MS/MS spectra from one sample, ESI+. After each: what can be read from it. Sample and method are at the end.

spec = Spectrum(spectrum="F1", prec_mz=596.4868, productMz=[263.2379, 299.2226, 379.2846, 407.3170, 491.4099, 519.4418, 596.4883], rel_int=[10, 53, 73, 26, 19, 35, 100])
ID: Ion formula probably C35H66NO6+. RT = 6.9 min.
Assigned peaks: 263.2379: C18H31O+; 299.2226: C17H31O4+; 379.2846: C23H39O4+; 407.3170: C25H43O4+; 491.4099: C31H55O4+; 519.4418: C33H59O4+; 596.4883: C35H66NO6+ (precursor)

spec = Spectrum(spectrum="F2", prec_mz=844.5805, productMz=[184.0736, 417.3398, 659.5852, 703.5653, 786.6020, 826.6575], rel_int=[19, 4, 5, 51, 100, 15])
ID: Ion formula probably C49H83NO8P+. RT = 6.9 min

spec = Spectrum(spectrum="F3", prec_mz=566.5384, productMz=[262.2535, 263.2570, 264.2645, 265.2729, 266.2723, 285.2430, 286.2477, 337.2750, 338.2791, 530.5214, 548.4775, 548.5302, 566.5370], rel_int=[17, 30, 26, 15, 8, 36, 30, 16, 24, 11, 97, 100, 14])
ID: Precursor loses H2O to 548.5302, 2 H2O to 530.5214. Formula: undetermined. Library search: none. RT = 7.0 min

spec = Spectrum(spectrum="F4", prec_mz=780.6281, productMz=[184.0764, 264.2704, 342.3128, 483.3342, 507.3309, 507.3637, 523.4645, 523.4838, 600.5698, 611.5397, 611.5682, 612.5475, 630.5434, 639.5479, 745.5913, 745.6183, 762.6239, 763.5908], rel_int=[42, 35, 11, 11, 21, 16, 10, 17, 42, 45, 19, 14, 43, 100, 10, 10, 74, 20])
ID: Precursor loses H2O to 762.6239, H2O + NH3 to 745.5913, C6H12O6 to 600.5698. Formula: undetermined. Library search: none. RT = 7.0 min

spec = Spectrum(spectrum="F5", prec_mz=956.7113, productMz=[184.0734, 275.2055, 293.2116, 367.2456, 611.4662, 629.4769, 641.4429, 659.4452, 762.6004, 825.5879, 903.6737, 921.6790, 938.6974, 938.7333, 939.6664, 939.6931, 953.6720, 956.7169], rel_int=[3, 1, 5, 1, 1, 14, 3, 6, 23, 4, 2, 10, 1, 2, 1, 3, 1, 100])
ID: Precursor loses NH3 to 939.6931, H2O + NH3 to 921.6790. Formula: undetermined. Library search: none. RT = 7.0 min

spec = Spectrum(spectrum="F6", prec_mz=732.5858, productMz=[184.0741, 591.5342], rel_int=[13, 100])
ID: Ion C41H83NO7P+, likely [M+H]+ of C41H82NO7P; structure open. RT = 7.1 min.
Assigned peaks: 184.0741: C5H15NO4P+; 591.5342: C38H71O4+

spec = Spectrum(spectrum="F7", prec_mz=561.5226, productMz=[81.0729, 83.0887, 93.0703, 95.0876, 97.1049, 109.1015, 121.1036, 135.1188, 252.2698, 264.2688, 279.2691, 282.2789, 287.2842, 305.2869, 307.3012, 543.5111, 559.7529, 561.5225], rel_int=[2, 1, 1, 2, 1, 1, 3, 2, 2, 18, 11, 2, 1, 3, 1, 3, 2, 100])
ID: Fragments with one fitting formula: 109.1015 C8H13+, 93.0703 C7H9+. Ranked ion formulas (unconfirmed): C32H69N2O5+ 0.30. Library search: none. RT = 7.1 min

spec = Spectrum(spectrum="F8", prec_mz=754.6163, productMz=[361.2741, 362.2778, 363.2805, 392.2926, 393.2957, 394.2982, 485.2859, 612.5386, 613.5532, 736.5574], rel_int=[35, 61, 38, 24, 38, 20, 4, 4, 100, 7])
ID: Ion C44H84NO8+, likely [M+H]+ of C44H83NO8; structure open. RT = 7.2 min.
Assigned peaks: 361.2741: C23H37O3+; 392.2926: C24H40O4+•; 394.2982: C23H40NO4+; 613.5532: C41H73O3+

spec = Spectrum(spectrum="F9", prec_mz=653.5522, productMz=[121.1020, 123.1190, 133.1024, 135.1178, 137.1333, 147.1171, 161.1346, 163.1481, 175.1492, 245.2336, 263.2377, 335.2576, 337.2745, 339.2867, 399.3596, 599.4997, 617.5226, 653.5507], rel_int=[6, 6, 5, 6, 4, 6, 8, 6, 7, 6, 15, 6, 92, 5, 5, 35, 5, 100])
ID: Ion formula probably C43H73O4+. RT = 7.2 min.
Assigned peaks: 121.1020: C9H13+; 133.1024: C10H13+; 135.1178: C10H15+; 137.1333: C10H17+; 147.1171: C11H15+; 163.1481: C12H19+; 175.1492: C13H19+; 263.2377: C18H31O+; 335.2576: C21H35O3+; 337.2745: C21H37O3+; 653.5507: C43H73O4+ (precursor)

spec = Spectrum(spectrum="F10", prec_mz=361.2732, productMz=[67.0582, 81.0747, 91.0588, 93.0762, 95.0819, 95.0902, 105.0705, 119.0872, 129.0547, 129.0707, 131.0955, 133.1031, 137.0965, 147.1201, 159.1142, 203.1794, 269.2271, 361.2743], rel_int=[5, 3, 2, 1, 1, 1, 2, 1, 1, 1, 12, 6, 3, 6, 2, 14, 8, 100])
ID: Ion C23H37O3+, likely [M+H]+ of C23H36O3; structure open. RT = 7.3 min

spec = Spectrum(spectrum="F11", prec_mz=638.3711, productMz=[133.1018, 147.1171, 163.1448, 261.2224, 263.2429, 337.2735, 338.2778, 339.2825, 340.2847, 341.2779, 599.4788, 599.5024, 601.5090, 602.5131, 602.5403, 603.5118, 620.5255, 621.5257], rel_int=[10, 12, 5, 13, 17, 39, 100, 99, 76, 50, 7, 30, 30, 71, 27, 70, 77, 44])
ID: Fragments with one fitting formula: 147.1171 C11H15+, 133.1018 C10H13+. Formula: undetermined. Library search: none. RT = 7.3 min

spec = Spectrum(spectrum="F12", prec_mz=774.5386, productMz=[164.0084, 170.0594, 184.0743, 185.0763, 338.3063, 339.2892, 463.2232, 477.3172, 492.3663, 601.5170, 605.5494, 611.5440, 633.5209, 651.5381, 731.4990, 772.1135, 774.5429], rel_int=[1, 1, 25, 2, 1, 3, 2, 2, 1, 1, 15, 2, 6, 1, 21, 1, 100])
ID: Ion formula probably C43H78NNaO7P+. Likely class: Glycerophospholipids. RT = 7.3 min.
Assigned peaks: 164.0084: C2H8NNaO4P+; 338.3063: C21H40NO2+; 463.2232: C23H37NaO6P+; 611.5440: C41H71O3+; 633.5209: C41H70NaO3+; 731.4990: C41H73NaO7P+; 774.5429: C43H78NNaO7P+ (precursor)

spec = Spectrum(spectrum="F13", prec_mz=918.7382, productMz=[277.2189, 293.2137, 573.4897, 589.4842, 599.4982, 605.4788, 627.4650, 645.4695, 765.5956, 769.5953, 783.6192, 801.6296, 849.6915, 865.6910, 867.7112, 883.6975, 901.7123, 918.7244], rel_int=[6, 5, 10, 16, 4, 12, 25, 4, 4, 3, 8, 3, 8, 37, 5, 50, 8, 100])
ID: Ion formula probably C55H100NO9+. RT = 7.3 min.
Assigned peaks: 293.2137: C18H29O3+; 573.4897: C37H65O4+; 589.4842: C37H65O5+; 605.4788: C37H65O6+; 783.6192: C45H85NO9+•; 849.6915: C54H91NO6+•; 865.6910: C55H93O7+; 901.7123: C55H97O9+

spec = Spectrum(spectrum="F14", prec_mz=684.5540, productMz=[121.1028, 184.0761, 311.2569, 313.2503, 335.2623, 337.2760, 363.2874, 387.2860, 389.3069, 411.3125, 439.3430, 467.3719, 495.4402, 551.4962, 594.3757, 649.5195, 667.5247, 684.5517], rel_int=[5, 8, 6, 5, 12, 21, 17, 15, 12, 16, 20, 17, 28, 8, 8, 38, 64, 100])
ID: Precursor loses H2O + NH3 to 649.5195. Formula: undetermined. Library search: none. RT = 7.3 min

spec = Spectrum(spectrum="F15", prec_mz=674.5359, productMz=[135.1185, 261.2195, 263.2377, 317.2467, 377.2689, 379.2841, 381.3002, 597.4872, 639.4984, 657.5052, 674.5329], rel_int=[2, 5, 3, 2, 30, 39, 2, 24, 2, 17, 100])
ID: Ion formula probably C41H72NO6+. RT = 7.4 min.
Assigned peaks: 263.2377: C18H31O+; 317.2467: C21H33O2+; 377.2689: C23H37O4+; 379.2841: C23H39O4+; 381.3002: C23H41O4+; 597.4872: C39H65O4+; 639.4984: C41H67O5+; 674.5329: C41H72NO6+ (precursor)

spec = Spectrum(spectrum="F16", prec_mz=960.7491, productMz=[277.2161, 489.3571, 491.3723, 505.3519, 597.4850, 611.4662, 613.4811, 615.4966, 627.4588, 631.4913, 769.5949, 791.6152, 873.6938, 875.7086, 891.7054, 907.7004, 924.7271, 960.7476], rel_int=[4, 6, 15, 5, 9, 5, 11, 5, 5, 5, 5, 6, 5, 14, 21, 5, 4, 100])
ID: Formula: undetermined. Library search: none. RT = 7.4 min

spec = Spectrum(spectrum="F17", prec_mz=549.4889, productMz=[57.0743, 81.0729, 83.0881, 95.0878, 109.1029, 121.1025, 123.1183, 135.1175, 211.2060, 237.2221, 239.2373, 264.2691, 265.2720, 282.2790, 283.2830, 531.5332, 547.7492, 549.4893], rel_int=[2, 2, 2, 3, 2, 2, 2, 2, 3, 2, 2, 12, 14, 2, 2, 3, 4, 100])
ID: Ion formula probably C35H65O4+. This ion alone may not settle the call. RT = 7.4 min

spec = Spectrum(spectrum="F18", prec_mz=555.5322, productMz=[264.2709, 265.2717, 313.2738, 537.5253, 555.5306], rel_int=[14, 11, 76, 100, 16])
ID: Precursor loses H2O to 537.5253. Ranked ion formulas (unconfirmed): C35H71O4+ 0.96. The first would be C35H70O4 as [M+H]+. Under C35H71O4+: peaks explained: 537.5253 C35H69O3+, 313.2738 C19H37O3+. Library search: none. RT = 7.4 min

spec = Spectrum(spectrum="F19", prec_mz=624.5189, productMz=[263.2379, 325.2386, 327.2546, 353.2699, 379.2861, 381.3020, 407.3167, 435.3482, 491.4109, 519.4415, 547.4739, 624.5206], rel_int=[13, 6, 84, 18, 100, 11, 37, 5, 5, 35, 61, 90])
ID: Ion C37H70NO6+, likely [M+NH4]+ of C37H66O6; structure open. Likely class: Glycerolipids. RT = 7.5 min.
Assigned peaks: 263.2379: C18H31O+; 325.2386: C19H33O4+; 327.2546: C19H35O4+; 353.2699: C21H37O4+; 379.2861: C23H39O4+; 381.3020: C23H41O4+; 407.3167: C25H43O4+; 435.3482: C27H47O4+; 491.4109: C31H55O4+; 519.4415: C33H59O4+; 547.4739: C35H63O4+; 624.5206: C37H70NO6+ (precursor)

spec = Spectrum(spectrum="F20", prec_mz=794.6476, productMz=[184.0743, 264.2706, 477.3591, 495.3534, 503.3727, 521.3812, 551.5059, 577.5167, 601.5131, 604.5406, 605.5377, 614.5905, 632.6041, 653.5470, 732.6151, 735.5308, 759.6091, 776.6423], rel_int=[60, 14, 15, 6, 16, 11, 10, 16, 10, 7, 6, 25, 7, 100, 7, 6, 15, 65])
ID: Precursor loses H2O to 776.6423, C6H12O6 to 614.5905. Formula: undetermined. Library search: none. RT = 7.5 min

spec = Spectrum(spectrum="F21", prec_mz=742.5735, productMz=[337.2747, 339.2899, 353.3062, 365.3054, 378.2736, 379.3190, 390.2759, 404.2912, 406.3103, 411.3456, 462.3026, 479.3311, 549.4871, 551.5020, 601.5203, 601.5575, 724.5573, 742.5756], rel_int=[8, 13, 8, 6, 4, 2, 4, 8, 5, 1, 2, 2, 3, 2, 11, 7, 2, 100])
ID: Ion C42H81NO7P+, likely [M+H]+ of C42H80NO7P; structure open. Likely class: Glycerophospholipids. RT = 7.5 min.
Assigned peaks: 337.2747: C21H37O3+; 339.2899: C21H39O3+; 353.3062: C22H41O3+; 365.3054: C23H41O3+; 390.2759: C20H41NO4P+; 404.2912: C21H43NO4P+; 411.3456: C25H47O4+; 549.4871: C35H65O4+; 551.5020: C35H67O4+; 601.5203: C39H69O4+; 601.5575: C40H73O3+; 742.5756: C42H81NO7P+ (precursor)

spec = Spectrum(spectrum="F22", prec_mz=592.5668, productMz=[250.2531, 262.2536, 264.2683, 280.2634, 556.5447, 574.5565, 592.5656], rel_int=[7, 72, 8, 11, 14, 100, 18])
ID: Tentatively the lipid Cer 38:2;O2 (C38H73NO3, [M+H]+). RT = 7.5 min.
Assigned peaks: 250.2531: C17H32N+; 262.2536: C18H32N+; 264.2683: C18H34N+; 280.2634: C18H34NO+; 556.5447: C38H70NO+; 574.5565: C38H72NO2+; 592.5656: C38H74NO3+ (precursor)

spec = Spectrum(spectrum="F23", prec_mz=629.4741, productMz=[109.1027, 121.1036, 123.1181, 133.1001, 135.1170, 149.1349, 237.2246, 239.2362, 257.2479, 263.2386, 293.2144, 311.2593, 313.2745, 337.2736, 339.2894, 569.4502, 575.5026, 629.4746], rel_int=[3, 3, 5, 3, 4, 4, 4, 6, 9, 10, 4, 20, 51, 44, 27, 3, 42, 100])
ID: Ion formula probably C37H66NaO6+. RT = 7.5 min.
Assigned peaks: 123.1181: C9H15+; 135.1170: C10H15+; 239.2362: C16H31O+; 257.2479: C16H33O2+; 263.2386: C18H31O+; 311.2593: C19H35O3+; 313.2745: C19H37O3+; 629.4746: C37H66NaO6+ (precursor)

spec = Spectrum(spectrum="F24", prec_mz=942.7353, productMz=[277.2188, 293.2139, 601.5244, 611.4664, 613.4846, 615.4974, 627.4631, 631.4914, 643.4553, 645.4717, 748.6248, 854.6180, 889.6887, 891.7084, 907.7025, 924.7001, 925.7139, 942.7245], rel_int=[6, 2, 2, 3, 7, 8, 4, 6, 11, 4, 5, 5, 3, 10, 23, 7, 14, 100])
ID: Precursor loses NH3 to 925.7139, H2O + NH3 to 907.7025. Formula: undetermined. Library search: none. RT = 7.6 min

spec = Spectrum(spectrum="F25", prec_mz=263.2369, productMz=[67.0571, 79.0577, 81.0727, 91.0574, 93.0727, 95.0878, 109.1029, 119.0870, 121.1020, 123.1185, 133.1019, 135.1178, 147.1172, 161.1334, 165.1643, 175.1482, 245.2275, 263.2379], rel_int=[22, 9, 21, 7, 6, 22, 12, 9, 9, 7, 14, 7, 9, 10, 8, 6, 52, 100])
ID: Precursor loses H2O to 245.2275. Fragments with one fitting formula: 165.1643 C12H21+, 161.1334 C12H17+, 147.1172 C11H15+, 135.1178 C10H15+, 133.1019 C10H13+, 121.1020 C9H13+. Formula: undetermined. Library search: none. RT = 7.6 min

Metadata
Organism or sample type: Rattus norvegicus
Study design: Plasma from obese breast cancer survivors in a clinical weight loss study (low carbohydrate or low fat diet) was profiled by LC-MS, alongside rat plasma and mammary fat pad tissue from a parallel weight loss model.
Run details: method: QTOF positive mode; material: mammary gland fat pad
Data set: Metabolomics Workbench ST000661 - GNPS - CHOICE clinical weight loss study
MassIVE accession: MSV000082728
